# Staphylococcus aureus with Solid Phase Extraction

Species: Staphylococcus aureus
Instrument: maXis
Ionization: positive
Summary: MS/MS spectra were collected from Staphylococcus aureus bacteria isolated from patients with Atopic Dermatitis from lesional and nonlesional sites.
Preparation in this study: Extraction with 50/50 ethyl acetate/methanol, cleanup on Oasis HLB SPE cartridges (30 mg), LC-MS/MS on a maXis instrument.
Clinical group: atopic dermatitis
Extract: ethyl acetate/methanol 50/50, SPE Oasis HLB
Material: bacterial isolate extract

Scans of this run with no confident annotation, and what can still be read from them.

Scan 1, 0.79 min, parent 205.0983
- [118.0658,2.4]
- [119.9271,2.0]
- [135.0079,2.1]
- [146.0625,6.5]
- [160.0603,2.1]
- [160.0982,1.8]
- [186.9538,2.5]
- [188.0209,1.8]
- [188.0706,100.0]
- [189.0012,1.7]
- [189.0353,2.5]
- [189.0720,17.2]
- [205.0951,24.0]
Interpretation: Tentatively Tryptophan, NC(Cc1c[nH]c2ccccc12)C(=O)O (C11H12N2O2, [M+H]+). Likely class: Indoles and derivatives. A better scan would help confirm this. (p = 0.69).
Candidates for C11H12N2O2 [M+H]+, with the chance of each: 69% Tryptophan, NC(Cc1c[nH]c2ccccc12)C(=O)O; 4% 2-(1H-indol-3-ylmethylamino)acetic acid, O=C(O)CNCc1c[nH]c2ccccc12; 27% none of these
Peak formulas, by exact mass: m/z 188.0706 C11H10NO2+ loss of NH3; m/z 205.0951 precursor

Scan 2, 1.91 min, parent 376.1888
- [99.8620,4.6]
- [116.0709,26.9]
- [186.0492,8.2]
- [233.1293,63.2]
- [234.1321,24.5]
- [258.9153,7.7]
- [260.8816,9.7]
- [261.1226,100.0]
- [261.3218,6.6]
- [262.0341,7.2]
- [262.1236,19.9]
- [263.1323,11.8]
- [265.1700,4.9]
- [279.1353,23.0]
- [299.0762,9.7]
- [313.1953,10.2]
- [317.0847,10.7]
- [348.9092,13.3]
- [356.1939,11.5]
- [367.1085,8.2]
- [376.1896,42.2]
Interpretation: [M+H]+ of C19H25N3O5; a weak lead is Pro-Tyr-Pro, O=C(NC(Cc1ccc(O)cc1)C(=O)N1CCCC1C(=O)O)C1CCCN1 or something close to it. A better scan would help confirm this. (p = 0.68).
Candidates for C19H25N3O5 [M+H]+, with the chance of each: 68% Pro-Tyr-Pro, O=C(NC(Cc1ccc(O)cc1)C(=O)N1CCCC1C(=O)O)C1CCCN1; 32% none of these
Peak formulas, by exact mass: m/z 116.0709 C5H10NO2+; m/z 186.0492 C6H8N3O4+; m/z 261.1226 C14H17N2O3+; m/z 265.1700 C18H21N2+; m/z 376.1896 precursor

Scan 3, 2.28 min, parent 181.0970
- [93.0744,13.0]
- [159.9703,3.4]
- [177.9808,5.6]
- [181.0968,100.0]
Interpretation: Best ion formula, uncertain: C9H13N2O2+. Possibly formed in the source.

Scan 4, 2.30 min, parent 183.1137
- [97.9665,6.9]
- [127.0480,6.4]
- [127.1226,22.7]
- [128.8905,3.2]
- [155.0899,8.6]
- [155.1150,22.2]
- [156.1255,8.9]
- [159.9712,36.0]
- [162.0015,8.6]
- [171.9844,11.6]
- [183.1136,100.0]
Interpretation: The ion is C9H15N2O2+. A better scan would help confirm this.

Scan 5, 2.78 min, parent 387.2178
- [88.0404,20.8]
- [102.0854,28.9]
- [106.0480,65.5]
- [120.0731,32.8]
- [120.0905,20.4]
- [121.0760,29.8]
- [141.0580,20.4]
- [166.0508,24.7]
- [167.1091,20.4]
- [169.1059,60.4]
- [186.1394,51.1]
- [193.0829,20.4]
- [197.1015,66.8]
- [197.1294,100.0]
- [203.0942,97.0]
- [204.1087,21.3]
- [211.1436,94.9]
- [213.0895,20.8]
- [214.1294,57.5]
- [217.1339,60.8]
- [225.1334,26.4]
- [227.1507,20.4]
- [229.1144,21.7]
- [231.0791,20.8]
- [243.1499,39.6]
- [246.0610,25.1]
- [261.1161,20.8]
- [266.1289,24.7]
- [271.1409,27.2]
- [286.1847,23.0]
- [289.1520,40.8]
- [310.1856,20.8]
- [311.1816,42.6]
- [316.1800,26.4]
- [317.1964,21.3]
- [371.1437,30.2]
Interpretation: Low-mass fragments fit 106.0480 C3H8NO3+, 88.0404 C3H6NO2+.

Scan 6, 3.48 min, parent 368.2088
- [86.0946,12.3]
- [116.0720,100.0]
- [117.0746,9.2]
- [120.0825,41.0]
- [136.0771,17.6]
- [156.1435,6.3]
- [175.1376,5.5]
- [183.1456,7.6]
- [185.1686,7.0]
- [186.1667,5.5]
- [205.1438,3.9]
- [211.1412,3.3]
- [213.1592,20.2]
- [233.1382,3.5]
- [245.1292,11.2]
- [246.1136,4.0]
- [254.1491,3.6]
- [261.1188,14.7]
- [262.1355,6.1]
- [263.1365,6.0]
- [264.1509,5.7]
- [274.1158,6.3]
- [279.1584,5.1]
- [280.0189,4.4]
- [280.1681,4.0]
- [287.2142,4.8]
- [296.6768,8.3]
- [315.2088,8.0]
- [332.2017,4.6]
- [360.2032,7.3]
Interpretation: Low-mass fragments fit 116.0720 C5H10NO2+, 86.0946 C5H12N+.

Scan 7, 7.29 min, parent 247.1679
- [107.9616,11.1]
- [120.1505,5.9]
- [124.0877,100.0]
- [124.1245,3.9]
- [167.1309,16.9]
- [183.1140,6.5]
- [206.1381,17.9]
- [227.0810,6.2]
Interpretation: The ion at 124.0877 would be the monomer if this is a proton-bound dimer. Formula candidates: C16H23O2+ (47% of fragment height).

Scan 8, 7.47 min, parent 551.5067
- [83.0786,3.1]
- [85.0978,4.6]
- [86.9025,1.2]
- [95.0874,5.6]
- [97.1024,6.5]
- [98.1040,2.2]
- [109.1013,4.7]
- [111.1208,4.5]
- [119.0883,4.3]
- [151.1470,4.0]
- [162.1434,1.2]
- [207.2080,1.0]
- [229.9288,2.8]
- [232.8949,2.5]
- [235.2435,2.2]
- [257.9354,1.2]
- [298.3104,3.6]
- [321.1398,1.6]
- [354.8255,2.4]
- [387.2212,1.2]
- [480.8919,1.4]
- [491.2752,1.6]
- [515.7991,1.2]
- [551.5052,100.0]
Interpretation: Low-mass fragments fit 109.1013 C8H13+, 97.1024 C7H13+.

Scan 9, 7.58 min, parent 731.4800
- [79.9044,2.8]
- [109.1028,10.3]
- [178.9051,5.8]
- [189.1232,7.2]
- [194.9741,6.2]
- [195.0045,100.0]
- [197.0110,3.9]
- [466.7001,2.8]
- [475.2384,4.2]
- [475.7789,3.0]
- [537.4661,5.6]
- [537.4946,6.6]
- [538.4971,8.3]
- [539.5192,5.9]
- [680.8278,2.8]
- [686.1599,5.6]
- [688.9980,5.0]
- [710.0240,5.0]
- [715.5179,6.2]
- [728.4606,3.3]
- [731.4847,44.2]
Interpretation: Best ion formula, uncertain: C37H73NaO10P+.
Peak formulas, by exact mass: m/z 189.1232 C11H18NaO+; m/z 475.2384 C21H41NaO8P+; m/z 539.5192 C36H68NaO+; m/z 731.4847 precursor

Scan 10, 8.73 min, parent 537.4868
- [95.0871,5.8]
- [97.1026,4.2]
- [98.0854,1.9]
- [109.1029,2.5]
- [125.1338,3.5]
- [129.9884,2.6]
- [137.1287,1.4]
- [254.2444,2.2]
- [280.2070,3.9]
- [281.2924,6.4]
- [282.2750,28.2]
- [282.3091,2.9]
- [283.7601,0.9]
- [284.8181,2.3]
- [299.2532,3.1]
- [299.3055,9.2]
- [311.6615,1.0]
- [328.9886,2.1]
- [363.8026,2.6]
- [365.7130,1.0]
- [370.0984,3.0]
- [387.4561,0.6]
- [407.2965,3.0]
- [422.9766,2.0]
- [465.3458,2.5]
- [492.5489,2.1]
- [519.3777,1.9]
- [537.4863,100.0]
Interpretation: Low-mass fragments fit 125.1338 C9H17+, 97.1026 C7H13+.

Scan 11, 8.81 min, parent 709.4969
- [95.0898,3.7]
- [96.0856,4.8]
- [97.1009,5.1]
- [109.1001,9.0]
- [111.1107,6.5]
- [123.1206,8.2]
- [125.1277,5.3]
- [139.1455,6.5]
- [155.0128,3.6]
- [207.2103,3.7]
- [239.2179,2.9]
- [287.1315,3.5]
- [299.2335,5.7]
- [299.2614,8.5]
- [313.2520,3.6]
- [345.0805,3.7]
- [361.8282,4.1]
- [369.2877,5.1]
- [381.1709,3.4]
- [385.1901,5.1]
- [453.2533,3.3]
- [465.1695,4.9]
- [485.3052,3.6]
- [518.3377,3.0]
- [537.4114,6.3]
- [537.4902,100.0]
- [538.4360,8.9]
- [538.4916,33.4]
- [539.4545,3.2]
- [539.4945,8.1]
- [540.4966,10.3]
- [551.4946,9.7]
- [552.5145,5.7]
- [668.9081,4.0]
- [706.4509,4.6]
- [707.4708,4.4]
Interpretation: Ion C37H74O10P+, likely [M+H]+ of C37H73O10P; structure open. (p = 0.74).
Peak formulas, by exact mass: m/z 97.1009 C7H13+; m/z 109.1001 C8H13+; m/z 299.2335 C21H31O+; m/z 537.4902 C34H65O4+
